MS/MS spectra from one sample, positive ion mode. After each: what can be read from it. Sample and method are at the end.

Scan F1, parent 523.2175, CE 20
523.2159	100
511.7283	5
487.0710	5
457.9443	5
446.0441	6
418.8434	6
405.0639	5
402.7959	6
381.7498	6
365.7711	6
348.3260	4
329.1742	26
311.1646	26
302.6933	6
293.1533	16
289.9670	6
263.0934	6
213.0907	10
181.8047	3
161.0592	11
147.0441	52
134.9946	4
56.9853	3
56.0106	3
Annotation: Ion formula probably C26H35O11+. This scan alone may not settle the call.
Assigned peaks: 147.0441: C9H7O2+; 161.0592: C10H9O2+; 213.0907: C14H13O2+; 293.1533: C20H21O2+; 311.1646: C20H23O3+; 523.2159: precursor

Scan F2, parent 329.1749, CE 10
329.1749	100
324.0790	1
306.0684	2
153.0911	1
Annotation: Ion formula probably C20H25O4+.

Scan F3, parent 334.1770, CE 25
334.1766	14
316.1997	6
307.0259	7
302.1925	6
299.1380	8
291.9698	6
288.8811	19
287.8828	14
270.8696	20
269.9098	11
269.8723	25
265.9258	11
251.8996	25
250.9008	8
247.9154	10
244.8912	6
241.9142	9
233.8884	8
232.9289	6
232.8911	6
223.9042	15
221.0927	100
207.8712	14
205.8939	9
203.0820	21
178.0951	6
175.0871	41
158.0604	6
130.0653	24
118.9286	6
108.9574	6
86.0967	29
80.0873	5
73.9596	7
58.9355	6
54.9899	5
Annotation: Ion C17H24N3O4+, likely [M+H]+ of C17H23N3O4; structure open.
Assigned peaks: 86.0967: C5H12N+; 130.0653: C9H8N+; 158.0604: C10H8NO+; 175.0871: C10H11N2O+; 203.0820: C11H11N2O2+; 221.0927: C11H13N2O3+; 334.1766: precursor

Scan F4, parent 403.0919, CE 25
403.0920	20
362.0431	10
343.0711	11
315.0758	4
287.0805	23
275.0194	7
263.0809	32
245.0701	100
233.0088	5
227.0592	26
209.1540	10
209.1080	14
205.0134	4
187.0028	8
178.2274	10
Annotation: Losses from the precursor: C2H4O2 to 343.0711, C6H8O6 to 227.0592. Tentative formulas, best first: C14H19N4O8S+ 0.26.

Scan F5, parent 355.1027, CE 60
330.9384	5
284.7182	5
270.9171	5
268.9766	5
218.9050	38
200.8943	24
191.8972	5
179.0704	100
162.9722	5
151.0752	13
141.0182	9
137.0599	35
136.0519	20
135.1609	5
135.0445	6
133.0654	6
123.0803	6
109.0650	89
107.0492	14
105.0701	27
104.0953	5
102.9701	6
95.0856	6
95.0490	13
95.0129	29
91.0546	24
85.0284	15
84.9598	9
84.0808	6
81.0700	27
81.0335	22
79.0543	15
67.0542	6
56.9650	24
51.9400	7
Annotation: Ion C16H19O9+, likely [M+H]+ of C16H18O9; structure open.
Assigned peaks: 67.0542: C5H7+; 79.0543: C6H7+; 81.0335: C5H5O+; 81.0700: C6H9+; 85.0284: C4H5O2+; 91.0546: C7H7+; 95.0129: C5H3O2+; 95.0490: C6H7O+; 95.0856: C7H11+; 105.0701: C8H9+; 107.0492: C7H7O+; 109.0650: C7H9O+; 123.0803: C8H11O+; 133.0654: C9H9O+; 135.0445: C8H7O2+; 136.0519: C8H8O2+•; 137.0599: C8H9O2+; 141.0182: C6H5O4+; 151.0752: C9H11O2+; 179.0704: C10H11O3+

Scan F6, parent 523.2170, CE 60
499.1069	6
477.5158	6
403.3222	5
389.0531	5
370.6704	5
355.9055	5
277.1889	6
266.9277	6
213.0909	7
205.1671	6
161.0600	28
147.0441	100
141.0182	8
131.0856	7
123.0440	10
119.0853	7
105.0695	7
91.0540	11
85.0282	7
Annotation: Ion C26H35O11+, likely [M+H]+ of C26H34O11; structure open.
Assigned peaks: 85.0282: C4H5O2+; 91.0540: C7H7+; 105.0695: C8H9+; 119.0853: C9H11+; 123.0440: C7H7O2+; 131.0856: C10H11+; 141.0182: C6H5O4+; 147.0441: C9H7O2+; 161.0600: C10H9O2+; 213.0909: C14H13O2+

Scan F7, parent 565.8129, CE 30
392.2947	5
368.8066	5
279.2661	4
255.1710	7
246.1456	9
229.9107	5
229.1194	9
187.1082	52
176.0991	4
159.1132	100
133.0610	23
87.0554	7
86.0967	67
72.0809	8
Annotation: Small ions: 159.1132 C7H15N2O2+, 87.0554 C3H7N2O+, 86.0967 C5H12N+, 72.0809 C4H10N+.

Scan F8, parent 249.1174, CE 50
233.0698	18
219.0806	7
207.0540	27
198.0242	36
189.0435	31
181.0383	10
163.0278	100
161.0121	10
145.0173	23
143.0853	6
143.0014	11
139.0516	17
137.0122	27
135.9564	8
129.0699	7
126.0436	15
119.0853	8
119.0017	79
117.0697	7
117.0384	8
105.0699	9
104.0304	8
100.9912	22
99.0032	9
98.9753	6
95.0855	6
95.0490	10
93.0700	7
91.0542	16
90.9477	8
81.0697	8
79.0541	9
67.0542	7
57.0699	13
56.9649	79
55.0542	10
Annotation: Small ions: 95.0855 C7H11+, 93.0700 C7H9+, 67.0542 C5H7+, 57.0699 C4H9+, 55.0542 C4H7+.

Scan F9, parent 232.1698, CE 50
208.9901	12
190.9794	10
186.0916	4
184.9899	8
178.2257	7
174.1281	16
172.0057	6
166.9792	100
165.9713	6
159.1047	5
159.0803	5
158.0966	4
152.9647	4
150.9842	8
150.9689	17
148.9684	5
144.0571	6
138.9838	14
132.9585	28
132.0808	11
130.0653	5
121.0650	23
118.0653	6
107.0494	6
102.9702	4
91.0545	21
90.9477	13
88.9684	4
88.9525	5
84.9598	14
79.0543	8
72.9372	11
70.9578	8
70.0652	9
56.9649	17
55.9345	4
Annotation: Ion formula probably C15H22NO+. Much of the strong signal is not assigned to this ion.

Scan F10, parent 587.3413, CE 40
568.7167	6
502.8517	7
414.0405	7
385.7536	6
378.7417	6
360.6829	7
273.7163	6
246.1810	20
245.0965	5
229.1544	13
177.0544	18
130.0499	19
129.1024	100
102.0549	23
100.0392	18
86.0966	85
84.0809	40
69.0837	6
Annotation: Small ions: 130.0499 C5H8NO3+, 129.1024 C6H13N2O+, 102.0549 C4H8NO2+, 100.0392 C4H6NO2+, 86.0966 C5H12N+, 84.0809 C5H10N+.

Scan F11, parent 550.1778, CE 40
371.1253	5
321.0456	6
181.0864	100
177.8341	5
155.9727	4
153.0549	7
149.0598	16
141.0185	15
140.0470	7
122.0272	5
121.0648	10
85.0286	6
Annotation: Ion C22H32NO15+, likely [M+NH4]+ of C22H28O15; structure open. This scan alone may not settle the call.
Assigned peaks: 85.0286: C4H5O2+; 121.0648: C8H9O+; 141.0185: C6H5O4+; 149.0598: C9H9O2+; 153.0549: C8H9O3+; 181.0864: C10H13O3+; 321.0456: C11H13O11+

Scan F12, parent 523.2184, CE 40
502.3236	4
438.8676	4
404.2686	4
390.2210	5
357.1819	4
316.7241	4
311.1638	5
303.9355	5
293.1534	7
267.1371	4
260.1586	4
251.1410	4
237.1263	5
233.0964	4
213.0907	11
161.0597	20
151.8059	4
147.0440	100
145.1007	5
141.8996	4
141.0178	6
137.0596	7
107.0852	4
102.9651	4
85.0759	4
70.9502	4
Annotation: Ion formula probably C26H35O11+.
Assigned peaks: 107.0852: C8H11+; 137.0596: C8H9O2+; 141.0178: C6H5O4+; 145.1007: C11H13+; 147.0440: C9H7O2+; 161.0597: C10H9O2+; 213.0907: C14H13O2+; 233.0964: C17H13O+; 293.1534: C20H21O2+; 311.1638: C20H23O3+

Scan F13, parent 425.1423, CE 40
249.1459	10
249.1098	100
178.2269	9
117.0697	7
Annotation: Ion formula probably C18H26NaO10+.
Assigned peaks: 117.0697: C9H9+; 249.1098: C12H18NaO4+; 249.1459: C13H22NaO3+

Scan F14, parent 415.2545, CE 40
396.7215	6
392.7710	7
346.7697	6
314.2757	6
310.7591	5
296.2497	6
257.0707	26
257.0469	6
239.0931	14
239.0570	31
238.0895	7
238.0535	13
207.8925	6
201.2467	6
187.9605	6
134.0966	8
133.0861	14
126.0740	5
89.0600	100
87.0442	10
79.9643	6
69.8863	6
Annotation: [M+H]+ of C18H38O10, probably Nonaethylene glycol, OCCOCCOCCOCCOCCOCCOCCOCCOCCO.
Assigned peaks: 87.0442: C4H7O2+; 89.0600: C4H9O2+; 133.0861: C6H13O3+
Ranked candidates for C18H38O10 [M+H]+: Nonaethylene glycol, OCCOCCOCCOCCOCCOCCOCCOCCOCCO, p=0.83; none of these, p=0.17

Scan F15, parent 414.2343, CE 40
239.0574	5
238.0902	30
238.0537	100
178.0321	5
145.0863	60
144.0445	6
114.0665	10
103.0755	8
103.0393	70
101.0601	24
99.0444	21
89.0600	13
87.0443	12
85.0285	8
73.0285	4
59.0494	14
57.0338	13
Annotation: Small ions: 145.0863 C7H13O3+, 114.0665 C4H8N3O+, 103.0755 C5H11O2+, 103.0393 C4H7O3+, 101.0601 C5H9O2+, 99.0444 C5H7O2+, 89.0600 C4H9O2+, 87.0443 C4H7O2+, 85.0285 C4H5O2+, 59.0494 C3H7O+, 57.0338 C3H5O+.

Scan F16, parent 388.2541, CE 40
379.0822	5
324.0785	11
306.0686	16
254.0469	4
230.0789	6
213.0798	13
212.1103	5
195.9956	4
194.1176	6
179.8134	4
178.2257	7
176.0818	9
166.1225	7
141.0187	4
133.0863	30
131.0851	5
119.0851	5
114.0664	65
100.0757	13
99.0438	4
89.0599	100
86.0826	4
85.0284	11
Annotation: [M+NH4]+ of C16H34O9, probably Octaethylene glycol, OCCOCCOCCOCCOCCOCCOCCOCCO. This scan alone may not settle the call.
Assigned peaks: 85.0284: C4H5O2+; 89.0599: C4H9O2+; 99.0438: C5H7O2+; 119.0851: C9H11+; 131.0851: C10H11+; 133.0863: C6H13O3+; 141.0187: C6H5O4+; 166.1225: C10H16NO+; 194.1176: C11H16NO2+
Ranked candidates for C16H34O9 [M+NH4]+: Octaethylene glycol, OCCOCCOCCOCCOCCOCCOCCOCCO, p=0.78; none of these, p=0.22

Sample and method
Organism listed for the study: Homo sapiens
Study: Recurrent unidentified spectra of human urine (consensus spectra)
